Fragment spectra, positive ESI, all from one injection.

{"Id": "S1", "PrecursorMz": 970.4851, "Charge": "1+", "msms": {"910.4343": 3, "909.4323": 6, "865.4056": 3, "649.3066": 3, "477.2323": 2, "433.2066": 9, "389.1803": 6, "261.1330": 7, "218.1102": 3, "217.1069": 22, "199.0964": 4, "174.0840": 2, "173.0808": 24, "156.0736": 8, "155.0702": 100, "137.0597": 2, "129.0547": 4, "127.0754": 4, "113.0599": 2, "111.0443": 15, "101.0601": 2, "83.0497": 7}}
Tentative composition C44H76NO22+. It comes off at 5.6 min.

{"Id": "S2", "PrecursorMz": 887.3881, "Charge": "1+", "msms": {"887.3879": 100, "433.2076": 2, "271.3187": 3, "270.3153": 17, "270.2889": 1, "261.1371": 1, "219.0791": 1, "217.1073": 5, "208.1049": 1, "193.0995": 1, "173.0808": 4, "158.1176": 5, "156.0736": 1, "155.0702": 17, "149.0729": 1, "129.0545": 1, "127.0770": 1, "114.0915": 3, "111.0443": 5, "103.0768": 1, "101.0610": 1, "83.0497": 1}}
Ion C40H64NaO20+, likely [M+Na]+ of C40H64O20; structure open. This ion alone may not settle the call. It comes off at 5.7 min.

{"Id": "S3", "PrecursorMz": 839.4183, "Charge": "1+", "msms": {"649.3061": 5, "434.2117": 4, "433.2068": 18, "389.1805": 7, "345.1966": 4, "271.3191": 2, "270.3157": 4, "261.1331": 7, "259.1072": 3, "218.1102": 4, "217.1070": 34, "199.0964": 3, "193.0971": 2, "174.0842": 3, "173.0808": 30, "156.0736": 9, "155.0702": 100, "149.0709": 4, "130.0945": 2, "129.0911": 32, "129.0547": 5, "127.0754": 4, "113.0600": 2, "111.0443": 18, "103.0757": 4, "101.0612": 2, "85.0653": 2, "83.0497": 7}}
Tentative composition C38H64NO19+. The selected precursor is its M+1 isotope peak. It comes off at 5.7 min.

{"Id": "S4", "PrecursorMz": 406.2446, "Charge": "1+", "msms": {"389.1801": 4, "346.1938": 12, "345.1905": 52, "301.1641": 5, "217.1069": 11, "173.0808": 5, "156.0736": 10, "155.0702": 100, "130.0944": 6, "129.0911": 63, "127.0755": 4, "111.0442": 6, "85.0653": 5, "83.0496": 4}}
Formula candidates: C19H36NO8+ (82% of fragment height). It comes off at 5.7 min.

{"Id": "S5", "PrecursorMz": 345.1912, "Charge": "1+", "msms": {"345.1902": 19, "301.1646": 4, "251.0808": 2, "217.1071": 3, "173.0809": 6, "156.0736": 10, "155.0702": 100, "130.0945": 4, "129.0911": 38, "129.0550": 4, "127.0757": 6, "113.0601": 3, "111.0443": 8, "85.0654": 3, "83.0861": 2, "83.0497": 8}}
Formula candidates: C17H29O7+ (80% of fragment height). It comes off at 5.8 min.

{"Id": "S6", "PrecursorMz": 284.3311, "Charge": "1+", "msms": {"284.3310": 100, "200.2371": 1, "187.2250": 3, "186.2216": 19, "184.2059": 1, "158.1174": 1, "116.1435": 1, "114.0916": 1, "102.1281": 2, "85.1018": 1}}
Tentative composition C19H42N+. It comes off at 5.8 min.

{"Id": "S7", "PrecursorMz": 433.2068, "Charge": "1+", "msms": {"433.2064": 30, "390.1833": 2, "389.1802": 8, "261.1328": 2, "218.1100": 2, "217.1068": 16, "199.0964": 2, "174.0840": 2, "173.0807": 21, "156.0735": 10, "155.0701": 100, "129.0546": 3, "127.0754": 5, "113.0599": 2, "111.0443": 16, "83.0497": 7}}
[M+H]+ of C20H32O10; best candidate, uncertain: 1,4,7,14,17,20-hexaoxacyclohexacosane-8,13,21,26-tetrone, O=C1CCCCC(=O)OCCOCCOC(=O)CCCCC(=O)OCCOCCO1. Likely class: Carboxylic acids and derivatives. It comes off at 5.8 min.
Ranked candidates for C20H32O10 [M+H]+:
67% 1,4,7,14,17,20-hexaoxacyclohexacosane-8,13,21,26-tetrone, O=C1CCCCC(=O)OCCOCCOC(=O)CCCCC(=O)OCCOCCO1
33% none of these

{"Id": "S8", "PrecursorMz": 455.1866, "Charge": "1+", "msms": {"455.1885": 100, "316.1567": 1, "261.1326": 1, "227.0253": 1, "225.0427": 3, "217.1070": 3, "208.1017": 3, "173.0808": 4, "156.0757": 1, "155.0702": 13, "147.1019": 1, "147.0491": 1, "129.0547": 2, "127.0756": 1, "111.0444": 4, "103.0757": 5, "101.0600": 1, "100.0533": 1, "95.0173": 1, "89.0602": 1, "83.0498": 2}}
[2M+Na]+ of C10H16O5; best candidate, uncertain: Lactone G (AA-DEG), O=C1CCCCC(=O)OCCOCCO1. This ion alone may not settle the call. It comes off at 5.9 min.

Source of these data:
Sample origin: Homo sapiens
Acquired on: Q Exactive
Preparation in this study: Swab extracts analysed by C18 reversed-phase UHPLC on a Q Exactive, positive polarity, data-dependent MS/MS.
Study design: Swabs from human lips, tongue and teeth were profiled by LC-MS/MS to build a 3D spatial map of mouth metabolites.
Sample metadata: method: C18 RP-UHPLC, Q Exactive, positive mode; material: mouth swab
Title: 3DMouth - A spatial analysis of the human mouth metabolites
